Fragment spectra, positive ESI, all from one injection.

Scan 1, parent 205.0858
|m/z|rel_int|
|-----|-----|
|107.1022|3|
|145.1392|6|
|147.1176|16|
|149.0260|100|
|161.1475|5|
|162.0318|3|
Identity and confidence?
Ion formula probably C12H13O3+. This scan alone may not settle the call. Some main peaks are unassigned, so the spectrum may be mixed. Retention time: 645 s.

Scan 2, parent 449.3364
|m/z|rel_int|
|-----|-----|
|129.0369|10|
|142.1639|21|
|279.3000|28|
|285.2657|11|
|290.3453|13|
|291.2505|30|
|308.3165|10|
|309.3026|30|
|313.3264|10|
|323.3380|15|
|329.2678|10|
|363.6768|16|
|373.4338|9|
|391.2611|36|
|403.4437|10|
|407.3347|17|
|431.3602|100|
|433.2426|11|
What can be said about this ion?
Ion formula probably C26H45N2O4+. This scan alone may not settle the call. Some main peaks are unassigned, so the spectrum may be mixed. Retention time: 657 s.

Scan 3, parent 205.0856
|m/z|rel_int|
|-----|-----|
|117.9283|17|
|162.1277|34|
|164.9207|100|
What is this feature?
Likely inorganic or metal-containing ion. This scan alone may not settle the call. Estimated probability 0.78. Retention time: 658 s.

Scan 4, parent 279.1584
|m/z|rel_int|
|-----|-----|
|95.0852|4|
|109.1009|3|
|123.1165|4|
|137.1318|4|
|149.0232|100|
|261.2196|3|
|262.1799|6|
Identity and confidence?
Tentatively Dibutyl phthalate, CCCCOC(=O)c1ccccc1C(=O)OCCCC or a related isomer (C16H22O4, [M+H]+). Estimated probability 0.51. Retention time: 662 s.
Assigned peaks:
95.0852 C7H11+
149.0232 C8H5O3+
Possible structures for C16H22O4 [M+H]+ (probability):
Dibutyl phthalate, CCCCOC(=O)c1ccccc1C(=O)OCCCC, p=51%
Diisobutyl phthalate, CC(C)COC(=O)c1ccccc1C(=O)OCC(C)C, p=7%
MEHP, CCCCC(CC)COC(=O)c1ccccc1C(=O)O, p=5%
other, p=37%

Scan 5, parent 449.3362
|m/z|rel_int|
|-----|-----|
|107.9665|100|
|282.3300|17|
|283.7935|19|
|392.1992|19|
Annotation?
Ion formula probably C26H45N2O4+. This scan alone may not settle the call. Some main peaks are unassigned, so the spectrum may be mixed. Retention time: 668 s.

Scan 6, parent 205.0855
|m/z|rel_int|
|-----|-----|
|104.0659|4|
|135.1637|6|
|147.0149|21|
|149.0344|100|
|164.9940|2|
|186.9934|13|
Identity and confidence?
Ion formula probably C12H13O3+. This scan alone may not settle the call. Some main peaks are unassigned, so the spectrum may be mixed. Retention time: 672 s.

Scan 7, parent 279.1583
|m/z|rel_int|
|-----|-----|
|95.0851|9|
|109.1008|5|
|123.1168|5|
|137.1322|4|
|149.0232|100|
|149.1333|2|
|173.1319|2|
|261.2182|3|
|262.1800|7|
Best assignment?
Tentatively Dibutyl phthalate, CCCCOC(=O)c1ccccc1C(=O)OCCCC or a related isomer (C16H22O4, [M+H]+). Estimated probability 0.51. Retention time: 674 s.
Assigned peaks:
95.0851 C7H11+
109.1008 C8H13+
123.1168 C9H15+
149.0232 C8H5O3+
Possible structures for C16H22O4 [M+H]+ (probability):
Dibutyl phthalate, CCCCOC(=O)c1ccccc1C(=O)OCCCC, p=51%
Diisobutyl phthalate, CC(C)COC(=O)c1ccccc1C(=O)OCC(C)C, p=7%
MEHP, CCCCC(CC)COC(=O)c1ccccc1C(=O)O, p=5%
other, p=37%

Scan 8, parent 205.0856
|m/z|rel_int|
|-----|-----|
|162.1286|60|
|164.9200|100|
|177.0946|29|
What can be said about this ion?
Likely inorganic or metal-containing ion. This scan alone may not settle the call. Estimated probability 0.78. Retention time: 682 s.

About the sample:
Instrument: LTQ Velos ETD
Study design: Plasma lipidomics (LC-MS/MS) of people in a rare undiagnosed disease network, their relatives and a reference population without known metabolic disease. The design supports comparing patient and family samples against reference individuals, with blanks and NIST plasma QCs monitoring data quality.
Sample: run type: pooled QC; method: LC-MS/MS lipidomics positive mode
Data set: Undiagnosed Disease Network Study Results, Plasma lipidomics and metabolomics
